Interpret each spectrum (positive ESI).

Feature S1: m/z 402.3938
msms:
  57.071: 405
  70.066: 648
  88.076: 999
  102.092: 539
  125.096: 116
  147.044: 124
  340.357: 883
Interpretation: Tentatively 2-[2-(2-hydroxyethoxy)ethyl-octadecylamino]ethanol, CCCCCCCCCCCCCCCCCCN(CCO)CCOCCO or a related isomer (C24H51NO3, [M+H]+). Likely class: Organonitrogen compounds.
Ranked candidates for C24H51NO3 [M+H]+: 2-[2-(2-hydroxyethoxy)ethyl-octadecylamino]ethanol, CCCCCCCCCCCCCCCCCCN(CCO)CCOCCO 0.63; none of these 0.37
Assigned peaks: 340.357 C22H46NO+ loss of C2H6O2; 125.096 C8H13O+; 102.092 C5H12NO+; 88.076 C4H10NO+; 70.066 C4H8N+; 57.071 C4H9+

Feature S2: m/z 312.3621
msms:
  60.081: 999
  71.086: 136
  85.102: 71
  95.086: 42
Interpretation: Ion formula C21H46N+; adduct and structure open. Likely class: Organonitrogen compounds.
Ranked candidates for C21H46N [M]+: trimethyl(octadecyl)azanium, CCCCCCCCCCCCCCCCCC[N+](C)(C)C 0.30; none of these 0.70
Assigned peaks: 85.102 C6H13+; 71.086 C5H11+; 60.081 C3H10N+

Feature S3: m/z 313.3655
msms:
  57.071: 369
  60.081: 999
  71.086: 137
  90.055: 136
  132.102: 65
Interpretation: Ion formula C21H46N+; adduct and structure open. Likely class: Organonitrogen compounds. What was isolated is the M+1 isotope of that ion.
